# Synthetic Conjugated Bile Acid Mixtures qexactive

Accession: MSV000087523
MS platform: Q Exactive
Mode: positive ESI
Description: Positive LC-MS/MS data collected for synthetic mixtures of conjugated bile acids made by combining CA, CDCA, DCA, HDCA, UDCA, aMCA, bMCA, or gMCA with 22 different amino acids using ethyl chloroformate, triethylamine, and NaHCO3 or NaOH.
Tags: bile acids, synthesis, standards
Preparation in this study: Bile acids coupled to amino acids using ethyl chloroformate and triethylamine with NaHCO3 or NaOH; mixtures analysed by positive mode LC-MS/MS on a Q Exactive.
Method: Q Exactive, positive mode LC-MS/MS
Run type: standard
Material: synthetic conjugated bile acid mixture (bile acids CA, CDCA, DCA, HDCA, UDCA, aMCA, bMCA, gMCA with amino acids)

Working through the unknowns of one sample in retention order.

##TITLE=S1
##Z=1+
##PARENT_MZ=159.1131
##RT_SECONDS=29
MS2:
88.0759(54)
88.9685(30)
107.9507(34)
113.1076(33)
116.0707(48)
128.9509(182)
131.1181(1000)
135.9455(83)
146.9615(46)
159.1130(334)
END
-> C7H15N2O2+; most likely C7H14N2O2 as [M+H]+. No structure assigned. The call may need more than this one scan. Estimated probability 0.70.
Assigned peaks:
- 159.1130: precursor
- 131.1181: C6H15N2O+ loss of CO
- 116.0707: C5H10NO2+ loss of C2H5N
- 88.0759: C4H10NO+ loss of C3H5NO
Chance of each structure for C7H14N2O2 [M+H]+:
- 4-(2-hydroxyethyl)piperazine-1-carbaldehyde, O=CN1CCN(CCO)CC1 (0.52)
- something else (0.48)

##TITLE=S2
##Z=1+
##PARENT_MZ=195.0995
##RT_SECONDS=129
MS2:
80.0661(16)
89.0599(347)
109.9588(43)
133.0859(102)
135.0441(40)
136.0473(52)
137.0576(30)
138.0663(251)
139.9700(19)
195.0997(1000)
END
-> Ion formula probably C9H16NaO3+. Another ion of the same compound would help confirm this. Estimated probability 0.54.
Assigned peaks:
- 195.0997: precursor
- 137.0576: C6H10NaO2+ loss of C3H6O
- 133.0859: C6H13O3+ loss of C3H3Na
- 89.0599: C4H9O2+

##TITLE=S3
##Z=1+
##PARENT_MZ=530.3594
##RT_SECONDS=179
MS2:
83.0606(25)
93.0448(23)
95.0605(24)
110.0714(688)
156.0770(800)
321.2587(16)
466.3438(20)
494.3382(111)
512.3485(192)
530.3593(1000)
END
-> [M+H]+ of C30H47N3O5; probably His-CDCA, CC(CCC(=O)NC(Cc1cnc[nH]1)C(=O)O)C1CCC2C3C(O)CC4CC(O)CCC4(C)C3CCC12C or a near isomer. Class: Steroids and steroid derivatives. Estimated probability 0.83.
Assigned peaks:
- 530.3593: precursor
- 512.3485: C30H46N3O4+ loss of H2O
- 494.3382: C30H44N3O3+ loss of 2 H2O
- 156.0770: C6H10N3O2+
- 110.0714: C5H8N3+

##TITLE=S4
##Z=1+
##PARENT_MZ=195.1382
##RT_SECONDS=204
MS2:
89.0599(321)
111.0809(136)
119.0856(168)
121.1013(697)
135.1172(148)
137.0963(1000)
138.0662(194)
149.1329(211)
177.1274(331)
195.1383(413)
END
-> C12H19O2+; most likely C12H18O2 as [M+H]+. No structure assigned. Estimated probability 0.85.
Assigned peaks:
- 195.1383: precursor
- 177.1274: C12H17O+ loss of H2O
- 149.1329: C11H17+ loss of CH2O2
- 137.0963: C9H13O+ loss of C3H6O
- 135.1172: C10H15+ loss of C2H4O2
- 121.1013: C9H13+ loss of C3H6O2
- 119.0856: C9H11+ loss of C3H8O2
- 111.0809: C7H11O+ loss of C5H8O

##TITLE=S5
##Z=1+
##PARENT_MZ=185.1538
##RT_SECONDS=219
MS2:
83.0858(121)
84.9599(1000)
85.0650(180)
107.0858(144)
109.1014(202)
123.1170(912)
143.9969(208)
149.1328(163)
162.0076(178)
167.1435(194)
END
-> C11H21O2+; most likely C11H20O2 as [M+H]+. No structure assigned. Estimated probability 0.96.
Assigned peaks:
- 167.1435: C11H19O+ loss of H2O
- 149.1328: C11H17+ loss of 2 H2O
- 123.1170: C9H15+ loss of C2H6O2
- 109.1014: C8H13+ loss of C3H8O2
- 107.0858: C8H11+ loss of C3H10O2
- 85.0650: C5H9O+
- 83.0858: C6H11+
Chance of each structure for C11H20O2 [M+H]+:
- delta-Undecalactone, CCCCCCC1CCCC(=O)O1 (0.06)
- 1-(2-hydroxy-2,6,6-trimethylcyclohexyl)ethanone, CC(=O)C1C(C)(C)CCCC1(C)O (0.05)
- something else (0.89)

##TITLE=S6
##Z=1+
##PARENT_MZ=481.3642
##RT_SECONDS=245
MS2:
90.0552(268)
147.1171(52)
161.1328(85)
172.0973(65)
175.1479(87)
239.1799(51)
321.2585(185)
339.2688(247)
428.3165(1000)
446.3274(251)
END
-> [M+NH4]+ of C27H45NO5; probably Alanine conjugated chenodeoxycholic acid, CC(NC(=O)CCC(C)C1CCC2C3C(O)CC4CC(O)CCC4(C)C3CCC12C)C(=O)O or a near isomer. Class: Steroids and steroid derivatives. Estimated probability 0.72.
Assigned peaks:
- 446.3274: C27H44NO4+ loss of H2O + NH3
- 428.3165: C27H42NO3+ loss of 2 H2O + NH3
- 339.2688: C24H35O+
- 321.2585: C24H33+
- 239.1799: C18H23+
- 175.1479: C13H19+
- 172.0973: C8H14NO3+
- 161.1328: C12H17+
- 147.1171: C11H15+
- 90.0552: C3H8NO2+
Chance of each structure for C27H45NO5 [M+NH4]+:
- Alanine conjugated chenodeoxycholic acid, CC(NC(=O)CCC(C)C1CCC2C3C(O)CC4CC(O)CCC4(C)C3CCC12C)C(=O)O (0.29)
- Ala-HDCA, CC(NC(=O)CCC(C)C1CCC2C3CC(O)C4CC(O)CCC4(C)C3CCC12C)C(=O)O (in silico) (0.13)
- COC(=O)CNC(=O)CCC(C)C1CCC2C3C(O)CC4CC(O)CCC4(C)C3CCC12C (0.06)
- Sarcoursodeoxycholic acid, CC(CCC(=O)N(C)CC(=O)O)C1CCC2C3C(O)CC4CC(O)CCC4(C)C3CCC12C (0.04)
- something else (0.48)

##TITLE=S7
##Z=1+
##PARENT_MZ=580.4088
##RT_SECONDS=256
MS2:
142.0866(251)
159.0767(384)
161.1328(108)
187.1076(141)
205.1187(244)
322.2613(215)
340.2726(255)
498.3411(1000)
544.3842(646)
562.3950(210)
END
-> By mass alone: 161.1328 C12H17+, 159.0767 C6H11N2O3+, 142.0866 C7H12NO2+. No confident formula. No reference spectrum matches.

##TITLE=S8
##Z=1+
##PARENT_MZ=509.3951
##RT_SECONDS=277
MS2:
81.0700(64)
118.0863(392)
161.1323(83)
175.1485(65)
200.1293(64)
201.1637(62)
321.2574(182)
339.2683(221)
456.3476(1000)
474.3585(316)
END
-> [M+NH4]+ of C29H49NO5; probably Val-UDCA, CC(C)C(NC(=O)CCC(C)C1CCC2C3C(O)CC4CC(O)CCC4(C)C3CCC12C)C(=O)O or a near isomer. Class: Steroids and steroid derivatives. Estimated probability 0.85.
Assigned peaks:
- 474.3585: C29H48NO4+ loss of H2O + NH3
- 456.3476: C29H46NO3+ loss of 2 H2O + NH3
- 201.1637: C15H21+
- 200.1293: C10H18NO3+
- 175.1485: C13H19+
- 161.1323: C12H17+
- 118.0863: C5H12NO2+
- 81.0700: C6H9+
Chance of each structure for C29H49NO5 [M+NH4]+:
- Val-UDCA, CC(C)C(NC(=O)CCC(C)C1CCC2C3C(O)CC4CC(O)CCC4(C)C3CCC12C)C(=O)O (0.22)
- Val-HDCA, CC(C)C(NC(=O)CCC(C)C1CCC2C3CC(O)C4CC(O)CCC4(C)C3CCC12C)C(=O)O (in silico) (0.08)
- something else (0.70)

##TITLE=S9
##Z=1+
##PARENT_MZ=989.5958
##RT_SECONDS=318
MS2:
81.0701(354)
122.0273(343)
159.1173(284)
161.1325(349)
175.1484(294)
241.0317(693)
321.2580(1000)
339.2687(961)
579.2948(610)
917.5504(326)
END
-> By mass alone: 161.1325 C12H17+, 159.1173 C12H15+, 81.0701 C6H9+. No confident formula. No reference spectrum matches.

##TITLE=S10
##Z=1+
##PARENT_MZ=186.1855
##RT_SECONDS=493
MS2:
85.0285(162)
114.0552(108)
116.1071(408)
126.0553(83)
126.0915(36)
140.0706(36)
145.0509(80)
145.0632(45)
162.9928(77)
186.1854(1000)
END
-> C11H24NO+; most likely C11H23NO as [M+H]+. No structure assigned.

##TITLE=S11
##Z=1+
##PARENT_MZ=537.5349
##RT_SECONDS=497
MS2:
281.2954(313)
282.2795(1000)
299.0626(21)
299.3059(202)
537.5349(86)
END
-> [M+H]+ of C34H68N2O2; probably N-[2-(hexadecanoylamino)ethyl]hexadecanamide, CCCCCCCCCCCCCCCC(=O)NCCNC(=O)CCCCCCCCCCCCCCC or a near isomer. Class: Fatty Acyls. Estimated probability 0.73.
Assigned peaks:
- 537.5349: precursor
- 299.3059: C18H39N2O+
- 282.2795: C18H36NO+
- 281.2954: C18H37N2+
Chance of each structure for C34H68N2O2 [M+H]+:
- N-[2-(hexadecanoylamino)ethyl]hexadecanamide, CCCCCCCCCCCCCCCC(=O)NCCNC(=O)CCCCCCCCCCCCCCC (0.73)
- 2-hexyl-N-[2-(2-hexyldecanoylamino)ethyl]decanamide, CCCCCCCCC(CCCCCC)C(=O)NCCNC(=O)C(CCCCCC)CCCCCCCC (0.04)
- something else (0.23)
